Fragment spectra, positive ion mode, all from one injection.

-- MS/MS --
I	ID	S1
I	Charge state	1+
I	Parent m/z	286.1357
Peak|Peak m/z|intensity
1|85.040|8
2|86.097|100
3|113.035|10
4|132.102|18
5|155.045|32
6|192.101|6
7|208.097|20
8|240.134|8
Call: Low-mass fragments fit 132.102 C6H14NO2+, 86.097 C5H12N+, 85.040 C3H5N2O+. Formula: undetermined. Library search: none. Elutes at 4.7 min.

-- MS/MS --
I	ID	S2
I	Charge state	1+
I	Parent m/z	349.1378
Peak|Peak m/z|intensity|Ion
1|119.058|25|C5H8N2Na+
2|121.026|34|C5H6NaO2+
3|155.032|4|C5H8NaO4+ (loss of C10H14N2O2)
4|161.069|10|C7H10N2NaO+ (loss of C8H12O5)
5|217.095|10|C10H14N2NaO2+ (loss of C5H8O4)
6|235.106|9|C10H16N2NaO3+ (loss of C5H6O3)
7|237.084|21|C9H14N2NaO4+ (loss of C6H8O2)
8|251.100|8|C10H16N2NaO4+ (loss of C5H6O2)
9|252.108|18|
10|349.137|100|C15H22N2NaO6+ precursor
Call: Tentative composition C15H22N2NaO6+. Another ion of the same compound would help confirm this. Confidence 0.85. Elutes at 4.7 min.

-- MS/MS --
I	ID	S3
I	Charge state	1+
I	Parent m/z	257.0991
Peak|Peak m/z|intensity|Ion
1|139.037|4|C5H8NaO3+ (loss of C5H10O3)
2|140.069|13|
3|167.032|5|C6H8NaO4+ (loss of C4H10O2)
4|205.237|3|
5|211.116|4|
6|239.090|46|C10H16NaO5+ (loss of H2O)
7|257.100|100|C10H18NaO6+ precursor
Call: Tentative composition C10H18NaO6+. A better scan would help confirm this. Confidence 0.74. Elutes at 4.8 min.

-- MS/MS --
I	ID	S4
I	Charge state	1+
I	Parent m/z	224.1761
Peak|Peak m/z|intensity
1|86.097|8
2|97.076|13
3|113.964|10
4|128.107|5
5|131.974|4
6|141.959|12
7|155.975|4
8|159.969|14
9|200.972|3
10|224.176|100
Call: Low-mass fragments fit 128.107 C7H14NO+, 97.076 C5H9N2+, 86.097 C5H12N+. Formula: undetermined. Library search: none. Elutes at 4.8 min.

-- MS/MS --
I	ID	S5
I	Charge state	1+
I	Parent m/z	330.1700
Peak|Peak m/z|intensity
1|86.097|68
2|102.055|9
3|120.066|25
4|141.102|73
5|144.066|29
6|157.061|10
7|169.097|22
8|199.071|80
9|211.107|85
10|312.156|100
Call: Tentative composition C19H24NO4+. This spectrum alone may not be enough to confirm it. Some main peaks are unassigned, so the spectrum may be mixed. Elutes at 4.9 min.

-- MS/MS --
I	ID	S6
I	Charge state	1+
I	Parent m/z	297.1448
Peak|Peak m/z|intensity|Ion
1|84.960|6|
2|109.076|7|C6H9N2+ (loss of C8H12O5)
3|176.939|6|
4|177.102|21|C10H13N2O+ (loss of C4H8O4)
5|214.918|5|
6|219.113|39|C12H15N2O2+ (loss of C2H6O3)
7|232.928|37|
8|237.124|100|C12H17N2O3+ (loss of C2H4O2)
9|250.939|22|
10|297.145|48|C14H21N2O5+ precursor
Call: C14H21N2O5+; most likely C14H20N2O5 as [M+H]+. No structure assigned. Confidence 0.74. Elutes at 4.9 min.

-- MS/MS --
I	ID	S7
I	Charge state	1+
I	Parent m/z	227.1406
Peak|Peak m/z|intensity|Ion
1|90.977|9|
2|123.092|14|C7H11N2+ (loss of C4H8O3)
3|135.092|36|C8H11N2+ (loss of C3H8O3)
4|147.092|8|C9H11N2+ (loss of C2H8O3)
5|149.108|25|C9H13N2+ (loss of C2H6O3)
6|177.102|59|C10H13N2O+ (loss of CH6O2)
7|191.118|14|C11H15N2O+ (loss of 2 H2O)
8|195.113|31|C10H15N2O2+ (loss of CH4O)
9|209.128|30|C11H17N2O2+ (loss of H2O)
10|227.141|100|C11H19N2O3+ precursor
Call: C11H19N2O3+; most likely C11H18N2O3 as [M+H]+. No structure assigned. Confidence 0.74. Elutes at 5.1 min.

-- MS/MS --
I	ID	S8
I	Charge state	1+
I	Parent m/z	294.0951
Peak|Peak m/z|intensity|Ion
1|97.052|7|
2|125.021|34|C4H6NaO3+ (loss of C8H11NO3)
3|148.885|5|
4|190.087|4|C11H12NO2+ (loss of CH5NaO4)
5|192.063|16|C8H11NNaO3+ (loss of C4H6O3)
6|223.957|7|
7|241.817|5|
8|266.185|7|
9|276.085|9|C12H15NNaO5+ (loss of H2O)
10|294.095|100|C12H17NNaO6+ precursor
Call: Tentative composition C12H17NNaO6+. Confidence 0.69. Elutes at 5.1 min.

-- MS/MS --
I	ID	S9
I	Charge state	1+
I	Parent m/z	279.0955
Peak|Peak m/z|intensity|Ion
1|80.948|4|
2|97.076|81|C5H9N2+ (loss of C6H7NaO5)
3|119.049|4|C8H7O+ (loss of C3H9N2NaO4)
4|136.076|9|C8H10NO+ (loss of C3H6NNaO4)
5|149.023|8|C8H5O3+ (loss of C3H11N2NaO2)
6|159.053|28|C7H8N2NaO+ (loss of C4H8O4)
7|279.095|100|C11H16N2NaO5+ precursor
Call: Tentative composition C11H16N2NaO5+. Another ion of the same compound would help confirm this. Confidence 0.75. Elutes at 5.2 min.

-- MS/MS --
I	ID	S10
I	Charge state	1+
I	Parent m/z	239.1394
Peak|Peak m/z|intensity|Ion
1|97.029|25|C5H5O2+ (loss of C7H14N2O)
2|111.092|100|C6H11N2+ (loss of C6H8O3)
3|129.055|39|C6H9O3+ (loss of C6H10N2)
Call: C12H19N2O3+; most likely C12H18N2O3 as [M+H]+. No structure assigned. Confidence 0.78. Elutes at 5.2 min.

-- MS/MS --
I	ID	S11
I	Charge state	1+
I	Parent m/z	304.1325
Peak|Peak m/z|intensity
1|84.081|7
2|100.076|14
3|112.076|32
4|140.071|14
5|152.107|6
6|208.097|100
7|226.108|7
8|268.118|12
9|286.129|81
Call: Low-mass fragments fit 152.107 C9H14NO+, 140.071 C7H10NO2+, 112.076 C6H10NO+, 100.076 C5H10NO+, 84.081 C5H10N+. Formula: undetermined. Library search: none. Elutes at 5.2 min.

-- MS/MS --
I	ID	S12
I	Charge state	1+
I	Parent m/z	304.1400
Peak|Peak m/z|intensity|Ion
1|84.081|6|C5H10N+
2|100.076|12|C5H10NO+
3|112.076|28|C6H10NO+ (loss of C7H12O6)
4|140.071|13|C7H10NO2+ (loss of C6H12O5)
5|152.107|6|C9H14NO+ (loss of C4H8O6)
6|196.097|6|C10H14NO3+ (loss of C3H8O4)
7|208.097|100|C11H14NO3+ (loss of C2H8O4)
8|226.108|4|C11H16NO4+ (loss of C2H6O3)
9|268.119|11|C13H18NO5+ (loss of 2 H2O)
10|286.128|83|C13H20NO6+ (loss of H2O)
Call: C13H22NO7+; most likely C13H21NO7 as [M+H]+. No structure assigned. Confidence 0.72. Elutes at 5.3 min.

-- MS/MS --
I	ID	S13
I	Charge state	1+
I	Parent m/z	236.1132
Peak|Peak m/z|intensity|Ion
1|117.055|5|C5H9O3+ (loss of C4H9NO3)
2|159.065|100|C7H11O4+ (loss of C2H7NO2)
3|172.075|6|
4|174.055|11|
5|200.071|6|
6|218.081|12|
Call: [M+NH4]+ of C9H14O6; best candidate, uncertain: triacetin, CC(=O)OCC(COC(C)=O)OC(C)=O. Confidence 0.61. Elutes at 5.3 min.
Ranked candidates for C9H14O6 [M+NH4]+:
- 61% triacetin, CC(=O)OCC(COC(C)=O)OC(C)=O
- 39% other

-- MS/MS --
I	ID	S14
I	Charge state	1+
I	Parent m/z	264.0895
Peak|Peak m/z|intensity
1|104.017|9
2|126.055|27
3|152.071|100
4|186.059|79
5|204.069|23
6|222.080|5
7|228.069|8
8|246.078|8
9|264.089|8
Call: Neutral losses: C2H4O2 to 204.069. Ranked ion formulas (unconfirmed): C10H18NO5S+, score 0.87. The first would be C10H17NO5S as [M+H]+. Assuming C10H18NO5S+: peaks explained: 228.069 C10H14NO3S+, 222.080 C8H16NO4S+, 204.069 C8H14NO3S+, 186.059 C8H12NO2S+, 152.071 C8H10NO2+, 126.055 C6H8NO2+, 104.017 C3H6NOS+. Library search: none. Elutes at 5.4 min.

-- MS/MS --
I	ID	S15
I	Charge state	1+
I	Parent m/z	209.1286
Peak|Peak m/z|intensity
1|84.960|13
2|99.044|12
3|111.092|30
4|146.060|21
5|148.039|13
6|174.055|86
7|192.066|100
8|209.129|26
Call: Composition C11H17N2O2+; not identified further. A better scan would help confirm this. Some main peaks are unassigned, so the spectrum may be mixed. Elutes at 5.4 min.

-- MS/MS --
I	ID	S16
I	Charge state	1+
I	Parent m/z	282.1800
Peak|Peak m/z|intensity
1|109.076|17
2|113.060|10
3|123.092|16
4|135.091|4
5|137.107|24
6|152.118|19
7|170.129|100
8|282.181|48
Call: Low-mass fragments fit 170.129 C8H16N3O+, 152.118 C8H14N3+, 137.107 C8H13N2+, 123.092 C7H11N2+, 113.060 C6H9O2+, 109.076 C6H9N2+. Formula: undetermined. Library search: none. Elutes at 5.4 min.

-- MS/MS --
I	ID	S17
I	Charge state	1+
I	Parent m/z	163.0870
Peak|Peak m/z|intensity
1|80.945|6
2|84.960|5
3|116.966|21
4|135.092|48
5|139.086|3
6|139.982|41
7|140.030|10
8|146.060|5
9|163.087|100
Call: Composition C9H11N2O+; not identified further. Elutes at 5.6 min.

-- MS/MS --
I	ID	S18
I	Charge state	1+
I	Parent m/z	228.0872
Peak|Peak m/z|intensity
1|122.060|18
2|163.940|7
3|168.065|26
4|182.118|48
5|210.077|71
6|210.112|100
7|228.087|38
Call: Composition C10H14NO5+; not identified further. A better scan would help confirm this. Elutes at 5.6 min.

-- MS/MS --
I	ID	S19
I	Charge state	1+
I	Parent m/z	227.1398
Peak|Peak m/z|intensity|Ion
1|84.960|5|
2|86.097|95|C5H12N+ (loss of C6H7NO3)
3|90.977|25|
4|100.076|85|C5H10NO+ (loss of C6H9NO2)
5|114.055|7|C5H8NO2+ (loss of C6H11NO)
6|127.087|20|C6H11N2O+ (loss of C5H8O2)
7|153.138|23|C9H17N2+ (loss of C2H2O3)
8|162.007|5|
9|181.134|70|C10H17N2O+ (loss of CH2O2)
10|227.140|100|C11H19N2O3+ precursor
Call: C11H19N2O3+; most likely C11H18N2O3 as [M+H]+. No structure assigned. Class: Carboxylic acids and derivatives. Confidence 0.71. Elutes at 5.6 min.

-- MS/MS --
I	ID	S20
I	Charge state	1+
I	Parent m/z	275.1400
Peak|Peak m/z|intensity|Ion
1|100.128|4|
2|132.081|17|C9H10N+ (loss of C6H9NO3)
3|178.087|4|C10H12NO2+ (loss of C5H7NO)
4|206.138|4|
5|210.951|5|
6|275.138|100|C15H19N2O3+ precursor
Call: Tentative composition C15H19N2O3+. Confidence 0.68. Elutes at 5.8 min.
Ranked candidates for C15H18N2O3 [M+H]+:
- 12% O=C(O)C1CCCN1C(=O)C1Cc2ccccc2CN1
- 4% O=C(O)C1Cc2ccccc2CN1C(=O)C1CCCN1
- 84% other

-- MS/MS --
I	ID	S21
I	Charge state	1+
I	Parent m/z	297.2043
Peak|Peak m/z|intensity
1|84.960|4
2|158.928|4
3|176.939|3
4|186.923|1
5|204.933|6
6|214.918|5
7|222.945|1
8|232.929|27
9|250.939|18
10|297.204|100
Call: Likely inorganic or metal-containing ion. Confidence 0.80. Elutes at 6.0 min.

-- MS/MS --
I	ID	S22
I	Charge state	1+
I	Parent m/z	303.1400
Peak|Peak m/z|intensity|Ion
1|88.022|4|C3H6NS+
2|99.055|13|C4H7N2O+
3|103.021|8|C4H7OS+
4|132.047|6|C5H10NOS+ (loss of C8H13NO3)
5|142.086|11|C7H12NO2+ (loss of C6H11NO2S)
6|159.059|25|C6H11N2OS+ (loss of C7H12O3)
7|175.054|10|C6H11N2O2S+ (loss of C7H12O2)
8|184.097|11|C9H14NO3+ (loss of C4H9NOS)
9|201.069|8|C8H13N2O2S+ (loss of C5H10O2)
10|303.137|100|C13H23N2O4S+ precursor
Call: C13H23N2O4S+; most likely C13H22N2O4S as [M+H]+. No structure assigned. Confidence 0.76. Elutes at 6.0 min.

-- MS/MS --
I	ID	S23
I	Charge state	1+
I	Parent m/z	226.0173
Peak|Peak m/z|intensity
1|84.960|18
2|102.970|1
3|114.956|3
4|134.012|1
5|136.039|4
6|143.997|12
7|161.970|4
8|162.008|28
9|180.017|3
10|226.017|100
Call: Likely calcium adduct ion: CaC3H12N3O4S+. Confidence 0.50. Elutes at 6.3 min.

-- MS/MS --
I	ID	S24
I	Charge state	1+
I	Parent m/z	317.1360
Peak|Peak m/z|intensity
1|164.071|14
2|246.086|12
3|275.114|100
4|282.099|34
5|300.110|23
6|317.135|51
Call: Neutral losses: NH3 to 300.110, H2O + NH3 to 282.099. Ranked ion formulas (unconfirmed): C14H25N2O2S2+, score 0.34. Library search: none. Elutes at 6.5 min.

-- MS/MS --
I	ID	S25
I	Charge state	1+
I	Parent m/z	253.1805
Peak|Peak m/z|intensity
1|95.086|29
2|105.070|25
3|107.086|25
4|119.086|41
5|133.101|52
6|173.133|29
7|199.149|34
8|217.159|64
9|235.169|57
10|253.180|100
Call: Neutral losses: H2O to 235.169, 2 H2O to 217.159, 3 H2O to 199.149. Low-mass fragments fit 133.101 C10H13+, 119.086 C9H11+, 107.086 C8H11+, 105.070 C8H9+, 95.086 C7H11+. Formula: undetermined. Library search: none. Elutes at 6.6 min.

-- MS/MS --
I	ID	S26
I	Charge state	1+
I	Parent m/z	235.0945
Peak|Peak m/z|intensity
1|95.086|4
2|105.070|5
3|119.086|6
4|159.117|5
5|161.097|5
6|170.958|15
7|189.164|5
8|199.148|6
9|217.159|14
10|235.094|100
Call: Tentative composition C11H16NaO4+. This spectrum alone may not be enough to confirm it. Elutes at 6.6 min.

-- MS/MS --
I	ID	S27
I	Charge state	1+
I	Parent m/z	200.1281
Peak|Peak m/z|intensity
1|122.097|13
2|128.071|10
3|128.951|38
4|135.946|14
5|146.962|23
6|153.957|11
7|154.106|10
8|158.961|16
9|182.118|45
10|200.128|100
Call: Composition C10H18NO3+; not identified further. Elutes at 6.7 min.

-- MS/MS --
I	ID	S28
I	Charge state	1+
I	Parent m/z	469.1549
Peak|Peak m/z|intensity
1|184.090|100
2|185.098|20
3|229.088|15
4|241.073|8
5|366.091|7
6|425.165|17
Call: Neutral losses: CO2 to 425.165. Ranked ion formulas (unconfirmed): C23H25N4O5S+, score 0.12. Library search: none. Elutes at 6.8 min.

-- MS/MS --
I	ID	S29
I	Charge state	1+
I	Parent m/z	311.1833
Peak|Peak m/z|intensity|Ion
1|125.024|1|C6H5O3+ (loss of C9H23NaO2)
2|181.024|3|
3|249.103|1|
4|265.098|1|
5|293.172|16|C15H26NaO4+ (loss of H2O)
6|311.183|100|C15H28NaO5+ precursor
Call: Tentative composition C15H28NaO5+. Confidence 0.83. Elutes at 7.1 min.

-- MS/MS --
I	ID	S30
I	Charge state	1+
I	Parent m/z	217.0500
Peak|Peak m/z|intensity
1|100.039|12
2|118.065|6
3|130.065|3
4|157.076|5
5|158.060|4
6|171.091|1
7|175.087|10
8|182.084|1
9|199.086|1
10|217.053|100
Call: Low-mass fragments fit 100.039 C4H6NO2+. Formula: undetermined. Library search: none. Elutes at 7.1 min.

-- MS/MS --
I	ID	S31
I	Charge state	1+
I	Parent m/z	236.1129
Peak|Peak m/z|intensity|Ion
1|159.065|100|C7H11O4+ (loss of C2H7NO2)
2|190.086|11|
3|218.081|11|
Call: [M+NH4]+ of C9H14O6; best candidate, uncertain: triacetin, CC(=O)OCC(COC(C)=O)OC(C)=O. Confidence 0.61. Elutes at 7.1 min.
Ranked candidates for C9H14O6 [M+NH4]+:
- 61% triacetin, CC(=O)OCC(COC(C)=O)OC(C)=O
- 39% other

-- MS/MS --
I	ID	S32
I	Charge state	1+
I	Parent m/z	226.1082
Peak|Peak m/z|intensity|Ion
1|84.960|31|
2|143.997|18|
3|150.091|100|C9H12NO+ (loss of C2H4O3)
4|161.969|4|
5|162.007|43|
6|168.102|5|C9H14NO2+ (loss of C2H2O2)
7|180.102|7|C10H14NO2+ (loss of CH2O2)
8|190.086|7|C11H12NO2+ (loss of 2 H2O)
Call: C11H16NO4+; most likely C11H15NO4 as [M+H]+. No structure assigned. Confidence 0.87. Elutes at 7.3 min.
Ranked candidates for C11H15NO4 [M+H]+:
- 15% O=C(O)CCCCn1cccc1C(=O)CO (in silico)
- 85% other

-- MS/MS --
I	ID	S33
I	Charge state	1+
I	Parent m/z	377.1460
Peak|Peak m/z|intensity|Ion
1|186.102|10|C11H12N3+ (loss of C6H9NO6)
2|214.098|8|C12H12N3O+ (loss of C5H9NO5)
3|229.097|6|C13H13N2O2+ (loss of C4H8N2O4)
4|244.096|23|C12H12N4O2+•
5|257.103|100|C13H13N4O2+ (loss of C4H8O4)
6|282.087|8|C15H12N3O3+ (loss of C2H9NO3)
7|360.119|7|C17H18N3O6+ (loss of NH3)
8|377.147|12|C17H21N4O6+ precursor
Call: [M+H]+ of C17H20N4O6, probably Riboflavin, Cc1cc2nc3c(=O)[nH]c(=O)nc-3n(CC(O)C(O)C(O)CO)c2cc1C. Class: Pteridines and derivatives. Confidence 0.81. Elutes at 7.4 min.
Ranked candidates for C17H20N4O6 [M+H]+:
- 81% Riboflavin, Cc1cc2nc3c(=O)[nH]c(=O)nc-3n(CC(O)C(O)C(O)CO)c2cc1C
- 19% other

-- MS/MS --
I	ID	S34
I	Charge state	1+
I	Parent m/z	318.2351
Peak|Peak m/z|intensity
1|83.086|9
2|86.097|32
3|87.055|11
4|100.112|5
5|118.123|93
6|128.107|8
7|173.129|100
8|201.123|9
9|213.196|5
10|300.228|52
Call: Low-mass fragments fit 118.123 C6H16NO+, 87.055 C3H7N2O+, 86.097 C5H12N+, 83.086 C6H11+. Formula: undetermined. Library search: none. Elutes at 7.4 min.

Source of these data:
Source: Fusarium culmorum
MS platform: Q-Exactive
Study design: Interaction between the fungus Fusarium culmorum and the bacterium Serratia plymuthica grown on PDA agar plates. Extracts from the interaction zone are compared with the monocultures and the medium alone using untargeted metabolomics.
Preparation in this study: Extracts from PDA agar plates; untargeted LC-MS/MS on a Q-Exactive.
Sample: medium: PDA agar; treatment: monoculture
Data set: Fusarium - Serratia Interaction
